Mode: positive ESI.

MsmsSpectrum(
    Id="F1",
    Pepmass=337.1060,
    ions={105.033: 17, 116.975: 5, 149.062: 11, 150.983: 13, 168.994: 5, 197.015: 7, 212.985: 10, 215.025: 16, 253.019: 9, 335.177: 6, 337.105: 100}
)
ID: Tentative composition C18H18NaO5+. This scan alone may not settle the call. Observed at 12.5 min.

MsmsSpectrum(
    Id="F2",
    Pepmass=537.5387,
    ions={281.298: (17, "C18H37N2+"), 282.282: (100, "C18H36NO+"), 283.286: 20, 299.309: (24, "C18H39N2O+"), 300.312: 5, 381.803: 4, 426.799: 3, 537.541: (4, "C34H69N2O2+ precursor")}
)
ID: [M+H]+ of C34H68N2O2; a weak lead is N-[2-(hexadecanoylamino)ethyl]hexadecanamide, CCCCCCCCCCCCCCCC(=O)NCCNC(=O)CCCCCCCCCCCCCCC or something close to it. Likely class: Fatty Acyls. Observed at 11.3 min.
Possible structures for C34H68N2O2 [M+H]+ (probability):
- N-[2-(hexadecanoylamino)ethyl]hexadecanamide, CCCCCCCCCCCCCCCC(=O)NCCNC(=O)CCCCCCCCCCCCCCC, p=66%
- none of these, p=34%

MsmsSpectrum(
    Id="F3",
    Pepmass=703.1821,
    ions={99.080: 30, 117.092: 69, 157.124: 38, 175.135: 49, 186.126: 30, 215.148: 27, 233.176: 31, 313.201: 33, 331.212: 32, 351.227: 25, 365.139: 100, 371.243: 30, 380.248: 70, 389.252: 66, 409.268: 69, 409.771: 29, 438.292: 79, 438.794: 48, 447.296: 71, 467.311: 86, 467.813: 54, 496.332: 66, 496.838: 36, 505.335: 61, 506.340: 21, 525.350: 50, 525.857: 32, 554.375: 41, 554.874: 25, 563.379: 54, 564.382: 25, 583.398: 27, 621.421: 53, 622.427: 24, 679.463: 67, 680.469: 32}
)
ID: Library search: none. No formula scored well. Fragments with one fitting formula: 157.124 C9H17O2+. Observed at 11.9 min.

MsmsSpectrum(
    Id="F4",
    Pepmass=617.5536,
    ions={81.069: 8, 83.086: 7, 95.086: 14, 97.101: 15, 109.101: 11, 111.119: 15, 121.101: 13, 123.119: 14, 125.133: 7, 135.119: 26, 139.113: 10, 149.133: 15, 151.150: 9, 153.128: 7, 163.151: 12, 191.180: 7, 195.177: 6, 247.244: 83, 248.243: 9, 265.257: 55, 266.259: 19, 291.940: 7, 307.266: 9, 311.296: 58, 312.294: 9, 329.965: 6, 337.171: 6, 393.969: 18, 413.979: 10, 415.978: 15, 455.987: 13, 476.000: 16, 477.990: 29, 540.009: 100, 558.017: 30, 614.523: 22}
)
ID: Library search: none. No formula scored well. Fragments with one fitting formula: 149.133 C11H17+, 135.119 C10H15+, 125.133 C9H17+, 123.119 C9H15+, 97.101 C7H13+, 83.086 C6H11+. Observed at 11.3 min.

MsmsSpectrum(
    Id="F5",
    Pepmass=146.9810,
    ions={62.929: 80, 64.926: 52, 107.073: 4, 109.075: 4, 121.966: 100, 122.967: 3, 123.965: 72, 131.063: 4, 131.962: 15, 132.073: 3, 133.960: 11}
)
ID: Likely inorganic or metal-containing ion. Observed at 12.2 min.

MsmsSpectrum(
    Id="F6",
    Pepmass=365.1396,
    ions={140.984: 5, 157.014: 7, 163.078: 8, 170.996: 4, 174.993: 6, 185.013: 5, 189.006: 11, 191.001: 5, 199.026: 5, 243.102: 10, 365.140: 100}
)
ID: Tentative composition C20H22NaO5+. This scan alone may not settle the call. Observed at 11.3 min.

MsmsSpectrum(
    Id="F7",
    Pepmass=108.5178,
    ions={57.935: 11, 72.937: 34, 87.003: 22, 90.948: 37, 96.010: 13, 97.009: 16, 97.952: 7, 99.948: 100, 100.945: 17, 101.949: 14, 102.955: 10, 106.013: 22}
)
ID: Likely inorganic or metal-containing ion. This scan alone may not settle the call. Observed at 12.2 min.

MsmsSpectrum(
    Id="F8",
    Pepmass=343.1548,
    ions={95.050: 3, 105.033: (100, "C7H5O+"), 106.037: 8, 149.060: (11, "C9H9O2+"), 163.076: (67, "C10H11O2+"), 164.081: 5}
)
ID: Tentatively Di(propylene glycol) dibenzoate, CC(COCC(C)OC(=O)c1ccccc1)OC(=O)c1ccccc1 (C20H22O5, [M+H]+). Likely class: Benzene and substituted derivatives. Observed at 12.5 min.
Possible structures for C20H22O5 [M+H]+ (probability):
- Di(propylene glycol) dibenzoate, CC(COCC(C)OC(=O)c1ccccc1)OC(=O)c1ccccc1, p=59%
- 2-(2-benzoyloxypropoxy)propyl benzoate, CC(COC(=O)c1ccccc1)OCC(C)OC(=O)c1ccccc1, p=11%
- 3-(3-benzoyloxypropoxy)propyl benzoate, O=C(OCCCOCCCOC(=O)c1ccccc1)c1ccccc1, p=10%
- 2-(1-benzoyloxypropan-2-yloxy)propyl benzoate, CC(COC(=O)c1ccccc1)OC(C)COC(=O)c1ccccc1, p=9%
- none of these, p=11%

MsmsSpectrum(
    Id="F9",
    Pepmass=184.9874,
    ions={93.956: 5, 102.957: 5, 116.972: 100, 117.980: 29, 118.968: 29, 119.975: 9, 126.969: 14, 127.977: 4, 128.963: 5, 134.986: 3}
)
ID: Likely inorganic or metal-containing ion. Observed at 11.5 min.

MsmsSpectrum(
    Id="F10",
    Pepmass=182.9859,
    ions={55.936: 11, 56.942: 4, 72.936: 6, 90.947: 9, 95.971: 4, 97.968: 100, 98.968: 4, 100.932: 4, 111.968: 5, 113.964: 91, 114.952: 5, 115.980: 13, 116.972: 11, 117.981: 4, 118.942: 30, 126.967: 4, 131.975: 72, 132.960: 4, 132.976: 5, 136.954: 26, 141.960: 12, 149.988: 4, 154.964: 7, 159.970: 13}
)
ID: Likely inorganic or metal-containing ion. Observed at 12.4 min.

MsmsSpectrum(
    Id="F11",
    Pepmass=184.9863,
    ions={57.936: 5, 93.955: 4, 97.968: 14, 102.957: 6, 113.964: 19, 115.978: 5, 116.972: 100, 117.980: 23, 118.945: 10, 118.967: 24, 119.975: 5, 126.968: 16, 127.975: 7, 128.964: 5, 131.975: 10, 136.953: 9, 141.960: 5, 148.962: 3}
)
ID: Likely inorganic or metal-containing ion. Observed at 12.2 min.

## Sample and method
Source: Homo sapiens
Instrument: maXis
Preparation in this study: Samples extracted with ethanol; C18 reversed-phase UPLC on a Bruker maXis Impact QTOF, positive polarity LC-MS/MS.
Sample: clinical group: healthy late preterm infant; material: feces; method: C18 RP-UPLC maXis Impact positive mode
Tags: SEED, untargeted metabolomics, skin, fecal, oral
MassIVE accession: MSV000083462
